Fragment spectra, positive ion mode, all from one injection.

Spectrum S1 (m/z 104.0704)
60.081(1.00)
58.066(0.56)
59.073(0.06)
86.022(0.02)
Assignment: Ion C4H10NO2+, likely [M+H]+ of C4H9NO2; structure open. (p = 0.74) The spectrum may be mixed. tR 26.8 min. Collision energy 53.
Assigned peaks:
  58.066: C3H8N+ (CH2O2 lost)
  60.081: C3H10N+ (CO2 lost)

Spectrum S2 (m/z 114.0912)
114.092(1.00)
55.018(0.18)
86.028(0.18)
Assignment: Composition C6H12NO+; not identified further. A better scan would help confirm this. (p = 0.98) The spectrum may be mixed. tR 26.8 min. Collision energy 53.
Assigned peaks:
  55.018: C3H3O+ (C3H9N lost)
  114.092: precursor

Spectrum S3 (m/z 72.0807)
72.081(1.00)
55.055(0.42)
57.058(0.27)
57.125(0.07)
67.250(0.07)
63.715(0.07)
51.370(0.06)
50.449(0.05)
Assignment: Ion C4H10N+, likely [M+H]+ of C4H9N; structure open. A better scan would help confirm this. (p = 0.85). tR 26.8 min. Collision energy 53.
Assigned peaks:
  55.055: C4H7+ (NH3 lost)
  72.081: precursor
Chance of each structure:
  Pyrrolidine, C1CCNC1 as [M+H]+ (38%)
  1-amino-2-methylpropan-2-ol, CC(C)(O)CN as [M+H-H2O]+ (5%)
  not listed (57%)

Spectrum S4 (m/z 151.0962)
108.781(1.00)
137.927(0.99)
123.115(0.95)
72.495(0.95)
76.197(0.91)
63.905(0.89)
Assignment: Ion C6H15O4+, likely [M+H]+ of C6H14O4; structure open. Much of the strong signal is not assigned to this ion. tR 26.8 min. Collision energy 53.

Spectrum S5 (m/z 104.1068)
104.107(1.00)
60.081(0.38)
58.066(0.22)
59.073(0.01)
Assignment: [M]+ of C5H14NO; best candidate, uncertain: Choline, C[N+](C)(C)CCO. (p = 0.67). tR 26.9 min. Collision energy 53.
Assigned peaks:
  58.066: C3H8N+ (C2H6O lost)
  60.081: C3H10N+ (C2H4O lost)
  104.107: precursor
Chance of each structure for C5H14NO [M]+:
  Choline, C[N+](C)(C)CCO (67%)
  not listed (33%)

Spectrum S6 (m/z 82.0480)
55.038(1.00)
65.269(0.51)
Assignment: Composition C4H5N2+; not identified further. The selected precursor is its M+1 isotope peak. tR 26.9 min. Collision energy 53.

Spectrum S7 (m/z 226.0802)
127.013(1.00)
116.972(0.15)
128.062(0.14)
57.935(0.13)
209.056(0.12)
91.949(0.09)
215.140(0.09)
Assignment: Composition C12H15ClNO+; not identified further. The selected precursor is its M+2 isotope peak. tR 26.9 min. Collision energy 53.

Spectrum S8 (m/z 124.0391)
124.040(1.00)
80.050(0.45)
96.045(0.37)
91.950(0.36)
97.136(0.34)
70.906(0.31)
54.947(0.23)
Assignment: [M+H]+ of C6H5NO2; best candidate, uncertain: nicotinic acid, O=C(O)c1cccnc1. The spectrum may be mixed. tR 26.9 min. Collision energy 53.

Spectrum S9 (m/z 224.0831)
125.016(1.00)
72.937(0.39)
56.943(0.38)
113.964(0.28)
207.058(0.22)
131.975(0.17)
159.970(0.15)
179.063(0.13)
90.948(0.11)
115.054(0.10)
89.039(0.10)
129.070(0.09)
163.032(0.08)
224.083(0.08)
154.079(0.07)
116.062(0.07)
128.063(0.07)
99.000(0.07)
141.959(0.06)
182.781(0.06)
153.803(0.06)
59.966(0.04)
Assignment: Composition C12H15ClNO+; not identified further. Much of the strong signal is not assigned to this ion. tR 26.9 min. Collision energy 53.

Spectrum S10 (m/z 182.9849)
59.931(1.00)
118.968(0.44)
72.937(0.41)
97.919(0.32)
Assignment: Reads as inorganic or metal-containing ion. A better scan would help confirm this. (p = 0.78). tR 26.9 min. Collision energy 53.

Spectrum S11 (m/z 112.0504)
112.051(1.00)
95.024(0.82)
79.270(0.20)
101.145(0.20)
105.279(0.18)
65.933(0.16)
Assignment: Ion C4H6N3O+, likely [M+H]+ of C4H5N3O; structure open. A better scan would help confirm this. (p = 0.79). tR 27.0 min. Collision energy 53.
Assigned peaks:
  95.024: C4H3N2O+ (NH3 lost)
  112.051: precursor
Chance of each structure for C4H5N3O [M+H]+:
  Cytosine, N=c1ccnc(O)[nH]1 (31%)
  not listed (69%)

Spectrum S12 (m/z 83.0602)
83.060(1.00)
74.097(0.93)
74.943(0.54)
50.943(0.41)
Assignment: Ion formula probably C4H7N2+. Much of the strong signal is not assigned to this ion. tR 27.0 min. Collision energy 53.

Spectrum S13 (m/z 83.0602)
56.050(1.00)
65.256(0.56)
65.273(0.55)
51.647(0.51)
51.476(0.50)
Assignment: Composition C4H7N2+; not identified further. A better scan would help confirm this. Much of the strong signal is not assigned to this ion. tR 27.0 min. Collision energy 53.

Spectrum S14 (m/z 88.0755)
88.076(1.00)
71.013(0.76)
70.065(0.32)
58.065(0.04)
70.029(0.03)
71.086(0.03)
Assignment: Ion C4H10NO+, likely [M+H]+ of C4H9NO; structure open. tR 27.0 min. Collision energy 53.

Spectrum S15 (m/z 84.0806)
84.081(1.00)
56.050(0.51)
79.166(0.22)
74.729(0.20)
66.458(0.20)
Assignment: Composition C5H10N+; not identified further. A better scan would help confirm this. The spectrum may be mixed. tR 27.0 min. Collision energy 53.

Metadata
Source: Rattus norvegicus
MS platform: Thermo Q Exactive Orbitrap
Run details: time: 3 weeks treatment; material: serum; health: control (group housed); dose: 15 mg/kg/day; treatment: fluoxetine; group: Control
Title: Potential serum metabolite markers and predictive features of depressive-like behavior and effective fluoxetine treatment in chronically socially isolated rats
